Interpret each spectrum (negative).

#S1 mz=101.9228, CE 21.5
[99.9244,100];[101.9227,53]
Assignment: Reads as inorganic or metal-containing ion. This scan alone may not settle the call. The spectrum may be mixed. Retention time: 6.1 min.

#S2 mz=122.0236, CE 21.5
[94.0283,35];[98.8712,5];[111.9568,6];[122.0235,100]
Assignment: Reads as inorganic or metal-containing ion. This scan alone may not settle the call. Retention time: 6.1 min.

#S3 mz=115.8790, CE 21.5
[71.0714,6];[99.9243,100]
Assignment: Reads as inorganic or metal-containing ion. This scan alone may not settle the call. The spectrum may be mixed. Retention time: 6.1 min.

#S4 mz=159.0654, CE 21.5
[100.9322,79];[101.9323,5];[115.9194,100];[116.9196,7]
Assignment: Reads as inorganic or metal-containing ion. The spectrum may be mixed. Retention time: 6.1 min.

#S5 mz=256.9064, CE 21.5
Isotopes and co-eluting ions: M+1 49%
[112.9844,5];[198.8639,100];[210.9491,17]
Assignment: Reads as inorganic or metal-containing ion. This scan alone may not settle the call. Retention time: 6.0 min.

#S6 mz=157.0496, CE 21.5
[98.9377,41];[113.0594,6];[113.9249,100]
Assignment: Reads as inorganic or metal-containing ion. The spectrum may be mixed. Retention time: 6.1 min.

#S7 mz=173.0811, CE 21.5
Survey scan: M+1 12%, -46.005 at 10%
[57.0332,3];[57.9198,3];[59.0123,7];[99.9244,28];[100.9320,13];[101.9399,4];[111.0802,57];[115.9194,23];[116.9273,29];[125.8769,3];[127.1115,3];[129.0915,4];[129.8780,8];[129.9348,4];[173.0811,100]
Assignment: Reads as inorganic or metal-containing ion. Retention time: 6.0 min.

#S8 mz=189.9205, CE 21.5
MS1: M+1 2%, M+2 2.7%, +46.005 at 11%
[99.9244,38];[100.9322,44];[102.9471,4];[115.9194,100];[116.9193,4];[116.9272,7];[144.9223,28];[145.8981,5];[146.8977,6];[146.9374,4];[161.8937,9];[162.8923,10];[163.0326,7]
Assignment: Reads as inorganic or metal-containing ion. Retention time: 6.0 min.

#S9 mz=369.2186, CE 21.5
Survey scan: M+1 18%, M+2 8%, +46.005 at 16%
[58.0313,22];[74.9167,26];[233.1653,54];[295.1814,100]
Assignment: Ion formula probably C22H29N2O3-. This scan alone may not settle the call. Retention time: 6.1 min.
Peak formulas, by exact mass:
  m/z 295.1814 C19H23N2O-
  m/z 233.1653 C14H21N2O-

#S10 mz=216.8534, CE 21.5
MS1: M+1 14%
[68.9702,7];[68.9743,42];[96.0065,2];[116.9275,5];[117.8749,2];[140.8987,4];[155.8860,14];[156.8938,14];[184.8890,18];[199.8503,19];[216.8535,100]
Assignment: Reads as inorganic or metal-containing ion. Retention time: 6.1 min.

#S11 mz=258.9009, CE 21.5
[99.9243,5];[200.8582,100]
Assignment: Reads as inorganic or metal-containing ion. This scan alone may not settle the call. Retention time: 6.1 min.

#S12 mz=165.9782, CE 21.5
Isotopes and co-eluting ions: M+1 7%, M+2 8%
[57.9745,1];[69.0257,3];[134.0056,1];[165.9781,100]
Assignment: Reads as inorganic or metal-containing ion. This scan alone may not settle the call. Retention time: 6.0 min.

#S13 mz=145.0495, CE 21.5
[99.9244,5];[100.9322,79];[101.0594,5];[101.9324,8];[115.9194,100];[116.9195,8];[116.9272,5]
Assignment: Reads as inorganic or metal-containing ion. The spectrum may be mixed. Retention time: 6.1 min.

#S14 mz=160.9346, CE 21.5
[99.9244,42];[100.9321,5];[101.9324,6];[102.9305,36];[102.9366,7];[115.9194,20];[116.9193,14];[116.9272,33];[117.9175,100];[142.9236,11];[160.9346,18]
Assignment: Reads as inorganic or metal-containing ion. The spectrum may be mixed. Retention time: 6.0 min.

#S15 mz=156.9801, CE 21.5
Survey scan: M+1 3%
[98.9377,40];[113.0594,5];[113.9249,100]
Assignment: Reads as inorganic or metal-containing ion. Retention time: 6.1 min.

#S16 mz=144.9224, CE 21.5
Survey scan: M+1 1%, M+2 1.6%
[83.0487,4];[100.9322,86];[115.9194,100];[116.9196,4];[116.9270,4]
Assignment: Reads as inorganic or metal-containing ion. Retention time: 6.0 min.

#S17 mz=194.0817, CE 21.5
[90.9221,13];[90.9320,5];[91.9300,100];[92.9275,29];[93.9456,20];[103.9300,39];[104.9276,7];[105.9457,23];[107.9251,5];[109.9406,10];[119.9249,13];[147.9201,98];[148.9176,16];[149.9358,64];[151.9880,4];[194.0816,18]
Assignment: Reads as inorganic or metal-containing ion. The spectrum may be mixed. Retention time: 6.1 min.

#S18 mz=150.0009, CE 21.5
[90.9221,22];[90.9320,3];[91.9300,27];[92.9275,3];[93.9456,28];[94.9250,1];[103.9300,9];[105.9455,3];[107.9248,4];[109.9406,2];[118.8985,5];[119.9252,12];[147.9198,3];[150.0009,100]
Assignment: Reads as inorganic or metal-containing ion. The spectrum may be mixed. Retention time: 6.0 min.

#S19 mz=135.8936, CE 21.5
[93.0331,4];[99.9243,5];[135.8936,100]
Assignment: Reads as inorganic or metal-containing ion. This scan alone may not settle the call. Retention time: 6.0 min.

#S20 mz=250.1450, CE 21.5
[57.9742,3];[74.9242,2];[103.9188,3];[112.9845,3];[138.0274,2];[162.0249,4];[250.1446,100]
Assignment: Reads as inorganic or metal-containing ion. This scan alone may not settle the call. The spectrum may be mixed. Retention time: 6.0 min.

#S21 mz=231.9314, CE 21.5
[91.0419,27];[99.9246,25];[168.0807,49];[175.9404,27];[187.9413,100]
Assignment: Reads as inorganic or metal-containing ion. The spectrum may be mixed. Retention time: 6.0 min.

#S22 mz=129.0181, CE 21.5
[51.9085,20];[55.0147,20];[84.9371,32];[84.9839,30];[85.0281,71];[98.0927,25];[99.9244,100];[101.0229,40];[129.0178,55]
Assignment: Reads as inorganic or metal-containing ion. The spectrum may be mixed. Retention time: 6.1 min.

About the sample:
Species: Solanum lycopersicum
Mass spectrometer: Thermo Q Exactive Plus Orbitrap
Material: roots
Method: C30 reversed phase, negative mode
Treatment: control (no waterlogging)
Strain: Moneymaker
Extract: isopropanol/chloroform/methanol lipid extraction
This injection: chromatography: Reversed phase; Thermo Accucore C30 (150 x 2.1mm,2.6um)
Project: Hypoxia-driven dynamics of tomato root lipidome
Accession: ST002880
